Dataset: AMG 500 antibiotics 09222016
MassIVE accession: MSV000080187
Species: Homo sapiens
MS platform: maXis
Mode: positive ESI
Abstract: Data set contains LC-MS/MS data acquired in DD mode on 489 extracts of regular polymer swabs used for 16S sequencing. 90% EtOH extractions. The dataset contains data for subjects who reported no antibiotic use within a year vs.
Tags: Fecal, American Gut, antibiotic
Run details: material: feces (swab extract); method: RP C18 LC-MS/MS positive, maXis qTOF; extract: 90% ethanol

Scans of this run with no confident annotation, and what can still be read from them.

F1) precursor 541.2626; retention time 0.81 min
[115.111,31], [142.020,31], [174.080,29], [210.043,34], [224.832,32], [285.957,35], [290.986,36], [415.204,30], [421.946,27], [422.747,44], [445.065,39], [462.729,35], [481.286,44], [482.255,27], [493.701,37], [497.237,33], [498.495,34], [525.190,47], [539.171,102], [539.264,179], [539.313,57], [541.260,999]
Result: Ion formula C22H46KO12+; adduct and structure open. Another ion of the same compound would help confirm this.

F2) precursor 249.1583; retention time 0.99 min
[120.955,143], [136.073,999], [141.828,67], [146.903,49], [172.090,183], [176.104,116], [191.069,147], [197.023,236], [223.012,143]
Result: Tentative composition C12H22N2NaO2+. Another ion of the same compound would help confirm this. (p = 0.67).
Peaks:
- 136.073 C6H11NNaO+
- 176.104 C9H15NNaO+

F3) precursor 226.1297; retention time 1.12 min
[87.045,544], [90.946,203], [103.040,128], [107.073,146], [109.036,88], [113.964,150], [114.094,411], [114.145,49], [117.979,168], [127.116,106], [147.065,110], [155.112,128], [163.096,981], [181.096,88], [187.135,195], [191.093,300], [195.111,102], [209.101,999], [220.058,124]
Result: Mass differences fit H2O + NH3 to 191.093. Low-mass fragments fit 163.096 C7H15O4+.

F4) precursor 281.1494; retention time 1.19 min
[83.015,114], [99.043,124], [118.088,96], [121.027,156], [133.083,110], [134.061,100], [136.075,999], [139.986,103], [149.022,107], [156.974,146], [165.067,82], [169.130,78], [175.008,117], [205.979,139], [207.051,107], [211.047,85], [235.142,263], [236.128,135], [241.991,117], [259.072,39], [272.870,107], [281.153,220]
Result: Likely formula C14H20N2O4 ([M+H]+, ion C14H21N2O4+). (p = 0.78).
Peaks:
- 121.027 C7H5O2+
- 136.075 C8H10NO+
- 149.022 C8H5O3+
- 207.051 C10H9NO4+•
- 236.128 C13H18NO3+
Possible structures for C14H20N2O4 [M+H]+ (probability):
- Tyrosyl-Valine, CC(C)C(NC(=O)C(N)Cc1ccc(O)cc1)C(=O)O: 11%
- something else: 89%

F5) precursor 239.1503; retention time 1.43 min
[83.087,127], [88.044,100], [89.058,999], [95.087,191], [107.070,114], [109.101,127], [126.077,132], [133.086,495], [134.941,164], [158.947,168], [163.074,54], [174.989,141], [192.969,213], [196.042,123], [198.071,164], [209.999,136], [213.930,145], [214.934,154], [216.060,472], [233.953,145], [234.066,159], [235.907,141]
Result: Low-mass fragments fit 133.086 C6H13O3+, 109.101 C8H13+, 107.070 C4H11O3+.

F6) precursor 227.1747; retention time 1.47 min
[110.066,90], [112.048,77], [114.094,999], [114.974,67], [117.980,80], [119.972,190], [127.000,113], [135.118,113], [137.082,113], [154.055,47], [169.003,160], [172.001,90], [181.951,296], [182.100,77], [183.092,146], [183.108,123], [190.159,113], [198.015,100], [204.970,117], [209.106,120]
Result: Tentative composition C12H23N2O2+. A better scan would help confirm this. Much of the strong signal is not assigned to this ion.

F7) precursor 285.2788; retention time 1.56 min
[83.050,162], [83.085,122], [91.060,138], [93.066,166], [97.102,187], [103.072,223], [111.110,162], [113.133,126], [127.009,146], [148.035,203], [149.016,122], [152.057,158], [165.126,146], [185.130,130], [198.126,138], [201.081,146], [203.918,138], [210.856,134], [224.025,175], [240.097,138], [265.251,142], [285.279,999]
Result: Tentative composition C18H37O2+. Much of the strong signal is not assigned to this ion.

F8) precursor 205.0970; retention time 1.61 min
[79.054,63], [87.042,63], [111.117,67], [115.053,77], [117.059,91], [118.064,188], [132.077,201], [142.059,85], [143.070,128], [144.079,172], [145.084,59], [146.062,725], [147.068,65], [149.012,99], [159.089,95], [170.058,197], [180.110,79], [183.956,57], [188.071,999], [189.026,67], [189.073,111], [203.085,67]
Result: Ion formula C11H13N2O2+; adduct and structure open. A better scan would help confirm this.
